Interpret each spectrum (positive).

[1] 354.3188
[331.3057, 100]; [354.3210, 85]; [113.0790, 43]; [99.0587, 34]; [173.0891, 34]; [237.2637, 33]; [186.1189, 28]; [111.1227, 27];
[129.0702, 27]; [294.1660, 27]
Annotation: By mass alone: 129.0702 C10H9+. RT = 430 s

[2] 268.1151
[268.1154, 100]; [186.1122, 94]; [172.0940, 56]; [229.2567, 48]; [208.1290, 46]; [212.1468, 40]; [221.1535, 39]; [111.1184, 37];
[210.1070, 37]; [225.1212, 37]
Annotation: By mass alone: 111.1184 C8H15+. RT = 435 s

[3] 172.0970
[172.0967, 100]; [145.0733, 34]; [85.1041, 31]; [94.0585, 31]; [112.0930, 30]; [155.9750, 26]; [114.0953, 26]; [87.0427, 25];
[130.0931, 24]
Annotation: Ion formula probably C8H14NO3+. A better scan would help confirm this. RT = 436 s

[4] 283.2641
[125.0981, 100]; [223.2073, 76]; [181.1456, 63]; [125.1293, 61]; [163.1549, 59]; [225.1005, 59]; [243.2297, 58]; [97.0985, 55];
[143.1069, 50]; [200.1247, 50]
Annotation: Ion formula probably C18H35O2+. Much of the strong signal is not assigned to this ion. RT = 442 s

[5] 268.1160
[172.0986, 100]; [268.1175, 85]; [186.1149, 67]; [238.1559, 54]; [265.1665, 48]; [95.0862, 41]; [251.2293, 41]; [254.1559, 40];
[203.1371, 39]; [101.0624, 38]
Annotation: By mass alone: 95.0862 C7H11+. RT = 444 s

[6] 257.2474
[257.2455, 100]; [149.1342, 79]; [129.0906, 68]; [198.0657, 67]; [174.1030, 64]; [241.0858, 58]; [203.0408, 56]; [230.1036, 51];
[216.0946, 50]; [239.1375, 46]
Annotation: Ion formula probably C16H33O2+. A better scan would help confirm this. RT = 444 s

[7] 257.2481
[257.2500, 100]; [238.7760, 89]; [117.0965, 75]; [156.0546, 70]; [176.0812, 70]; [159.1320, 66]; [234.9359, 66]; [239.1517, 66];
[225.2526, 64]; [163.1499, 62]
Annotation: Ion formula probably C16H33O2+. A better scan would help confirm this. Much of the strong signal is not assigned to this ion. RT = 446 s

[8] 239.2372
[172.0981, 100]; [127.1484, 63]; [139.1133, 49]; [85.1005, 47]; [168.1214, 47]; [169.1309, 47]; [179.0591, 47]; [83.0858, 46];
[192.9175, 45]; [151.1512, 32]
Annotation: Ion formula probably C16H31O+. Another ion of the same compound would help confirm this. Much of the strong signal is not assigned to this ion. RT = 446 s

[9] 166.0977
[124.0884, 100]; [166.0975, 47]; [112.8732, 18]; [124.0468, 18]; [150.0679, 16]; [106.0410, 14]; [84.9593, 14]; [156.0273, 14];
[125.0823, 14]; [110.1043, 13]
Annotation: Ion formula probably C8H12N3O+. A better scan would help confirm this. RT = 449 s

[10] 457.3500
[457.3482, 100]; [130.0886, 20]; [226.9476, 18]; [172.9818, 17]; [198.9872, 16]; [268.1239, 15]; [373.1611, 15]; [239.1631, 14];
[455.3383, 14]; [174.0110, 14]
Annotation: Ion formula C24H50NaO6+; adduct and structure open. Another ion of the same compound would help confirm this. RT = 449 s

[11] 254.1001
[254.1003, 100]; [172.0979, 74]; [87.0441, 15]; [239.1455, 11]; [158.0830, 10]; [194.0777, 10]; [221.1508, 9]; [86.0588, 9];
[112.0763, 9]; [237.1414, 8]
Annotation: C10H17NNaO5+; most likely C10H17NO5 as [M+Na]+. No structure assigned. Class: Carboxylic acids and derivatives. A better scan would help confirm this. RT = 450 s.
Possible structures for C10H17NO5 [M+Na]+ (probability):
  2-[acetyl(2-acetyloxyethyl)amino]ethyl acetate, CC(=O)OCCN(CCOC(C)=O)C(C)=O (34%)
  (2-acetamido-3-acetyloxybutyl) acetate, CC(=O)NC(COC(C)=O)C(C)OC(C)=O (3%)
  none of these (63%)
Peaks:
  86.0588 C4H8NO+
  87.0441 C4H7O2+
  112.0763 C6H10NO+
  172.0979 C8H14NO3+ loss of C2H3NaO2
  194.0777 C8H13NNaO3+ loss of C2H4O2
  254.1003 C10H17NNaO5+ (precursor)

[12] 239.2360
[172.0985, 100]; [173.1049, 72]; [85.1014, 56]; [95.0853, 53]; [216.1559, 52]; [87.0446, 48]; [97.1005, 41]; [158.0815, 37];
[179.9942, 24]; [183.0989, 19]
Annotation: Ion formula probably C16H31O+. A better scan would help confirm this. RT = 452 s

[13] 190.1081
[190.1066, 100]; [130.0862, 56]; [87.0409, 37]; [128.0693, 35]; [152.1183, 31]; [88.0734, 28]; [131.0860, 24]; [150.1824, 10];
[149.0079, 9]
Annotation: Ion formula probably C8H16NO4+. RT = 454 s

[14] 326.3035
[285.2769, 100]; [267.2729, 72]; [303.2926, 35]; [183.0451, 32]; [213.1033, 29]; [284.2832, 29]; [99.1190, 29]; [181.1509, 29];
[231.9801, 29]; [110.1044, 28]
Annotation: Ion formula C20H40NO2+; adduct and structure open. A better scan would help confirm this. Much of the strong signal is not assigned to this ion. RT = 456 s

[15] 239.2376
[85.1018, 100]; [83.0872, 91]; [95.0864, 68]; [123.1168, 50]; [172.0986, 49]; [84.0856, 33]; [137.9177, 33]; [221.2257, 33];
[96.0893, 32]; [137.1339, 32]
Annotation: Ion formula C16H31O+; adduct and structure open. Much of the strong signal is not assigned to this ion. RT = 468 s

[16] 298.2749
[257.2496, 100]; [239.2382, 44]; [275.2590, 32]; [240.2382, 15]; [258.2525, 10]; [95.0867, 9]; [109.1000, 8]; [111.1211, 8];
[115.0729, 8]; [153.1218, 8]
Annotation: Ion formula probably C18H36NO2+. A better scan would help confirm this. RT = 469 s.
Peaks:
  95.0867 C7H11+
  109.1000 C8H13+
  239.2382 C16H31O+ loss of C2H5NO
  257.2496 C16H33O2+ loss of C2H3N

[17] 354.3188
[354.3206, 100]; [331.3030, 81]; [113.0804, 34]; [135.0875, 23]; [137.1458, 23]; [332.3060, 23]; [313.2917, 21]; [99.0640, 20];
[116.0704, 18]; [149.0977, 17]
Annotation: By mass alone: 116.0704 C5H10NO2+. RT = 470 s

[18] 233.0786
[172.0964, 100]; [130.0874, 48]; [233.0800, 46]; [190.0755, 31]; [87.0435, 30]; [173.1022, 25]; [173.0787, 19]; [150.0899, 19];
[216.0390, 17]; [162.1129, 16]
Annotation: By mass alone: 130.0874 C6H12NO2+, 87.0435 C4H7O2+. RT = 470 s

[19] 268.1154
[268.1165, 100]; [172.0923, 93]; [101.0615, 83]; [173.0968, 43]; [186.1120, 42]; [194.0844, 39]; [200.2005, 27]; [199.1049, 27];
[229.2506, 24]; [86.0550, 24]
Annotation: Not annotated. RT = 471 s

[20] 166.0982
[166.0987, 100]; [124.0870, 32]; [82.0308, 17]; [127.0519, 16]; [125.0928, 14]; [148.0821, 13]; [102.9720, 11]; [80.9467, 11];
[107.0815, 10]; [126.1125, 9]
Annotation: Ion formula probably C8H12N3O+. A better scan would help confirm this. RT = 471 s

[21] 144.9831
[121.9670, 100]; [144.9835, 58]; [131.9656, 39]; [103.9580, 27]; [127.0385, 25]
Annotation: Reads as chromium adduct ion (CrC2H7NO3+). RT = 472 s

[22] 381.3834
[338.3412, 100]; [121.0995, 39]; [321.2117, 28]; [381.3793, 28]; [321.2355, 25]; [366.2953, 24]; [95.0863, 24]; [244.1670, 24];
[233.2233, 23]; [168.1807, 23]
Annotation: By mass alone: 95.0863 C7H11+. RT = 475 s

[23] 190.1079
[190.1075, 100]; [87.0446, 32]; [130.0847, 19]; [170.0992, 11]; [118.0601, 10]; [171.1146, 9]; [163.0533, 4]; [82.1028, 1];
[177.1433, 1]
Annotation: Ion formula probably C8H16NO4+. RT = 476 s

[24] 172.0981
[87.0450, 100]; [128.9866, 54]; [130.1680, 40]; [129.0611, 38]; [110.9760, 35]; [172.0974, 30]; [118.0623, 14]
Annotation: Ion formula probably C8H14NO3+. A better scan would help confirm this. RT = 477 s

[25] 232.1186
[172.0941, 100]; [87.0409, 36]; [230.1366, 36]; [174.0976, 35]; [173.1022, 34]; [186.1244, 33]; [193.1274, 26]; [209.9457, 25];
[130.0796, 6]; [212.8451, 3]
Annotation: Ion formula probably C10H18NO5+. Another ion of the same compound would help confirm this. Much of the strong signal is not assigned to this ion. RT = 478 s

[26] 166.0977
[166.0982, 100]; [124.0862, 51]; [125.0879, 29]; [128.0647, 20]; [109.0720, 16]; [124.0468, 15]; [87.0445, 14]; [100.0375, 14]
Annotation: Ion formula probably C8H12N3O+. A better scan would help confirm this. RT = 479 s

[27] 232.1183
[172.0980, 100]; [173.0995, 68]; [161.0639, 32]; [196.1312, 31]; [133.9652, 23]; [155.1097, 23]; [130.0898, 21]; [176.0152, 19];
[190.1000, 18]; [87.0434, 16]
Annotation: Losses from the precursor: C2H4O2 to 172.0980. By mass alone: 87.0434 C4H7O2+. RT = 479 s

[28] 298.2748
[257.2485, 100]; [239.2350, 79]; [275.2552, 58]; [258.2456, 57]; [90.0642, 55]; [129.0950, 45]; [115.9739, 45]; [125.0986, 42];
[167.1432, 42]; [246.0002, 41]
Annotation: Ion formula probably C18H36NO2+. Much of the strong signal is not assigned to this ion. RT = 480 s

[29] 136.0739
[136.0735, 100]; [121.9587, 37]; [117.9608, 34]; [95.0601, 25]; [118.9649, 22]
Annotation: Ion formula probably C6H11NNaO+. A better scan would help confirm this. RT = 485 s

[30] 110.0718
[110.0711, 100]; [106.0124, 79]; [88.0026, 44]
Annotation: Ion formula probably C5H8N3+. A better scan would help confirm this. RT = 488 s

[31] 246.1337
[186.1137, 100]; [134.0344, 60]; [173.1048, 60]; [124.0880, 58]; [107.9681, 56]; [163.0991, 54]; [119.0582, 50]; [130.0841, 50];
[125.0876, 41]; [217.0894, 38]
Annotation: Losses from the precursor: C2H4O2 to 186.1137. RT = 488 s

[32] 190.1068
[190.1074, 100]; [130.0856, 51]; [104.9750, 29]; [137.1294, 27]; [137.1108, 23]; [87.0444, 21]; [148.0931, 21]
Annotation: Ion formula probably C8H16NO4+. A better scan would help confirm this. RT = 492 s

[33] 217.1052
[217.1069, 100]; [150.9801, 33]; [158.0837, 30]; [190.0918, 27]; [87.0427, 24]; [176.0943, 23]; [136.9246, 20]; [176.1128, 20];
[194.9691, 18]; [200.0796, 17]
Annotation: Losses from the precursor: NH3 to 200.0796. By mass alone: 87.0427 C4H7O2+. RT = 492 s

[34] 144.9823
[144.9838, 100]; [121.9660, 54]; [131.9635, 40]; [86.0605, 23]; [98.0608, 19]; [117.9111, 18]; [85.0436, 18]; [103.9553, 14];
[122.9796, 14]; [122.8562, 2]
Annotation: Reads as iron adduct ion (FeC3H7NO2+). RT = 494 s

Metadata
Organism or sample type: Homo sapiens
Instrument: maXis (Bruker Daltonics maXis series)
Preparation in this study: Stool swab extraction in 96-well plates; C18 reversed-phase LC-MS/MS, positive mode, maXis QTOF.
Material: human stool
Title: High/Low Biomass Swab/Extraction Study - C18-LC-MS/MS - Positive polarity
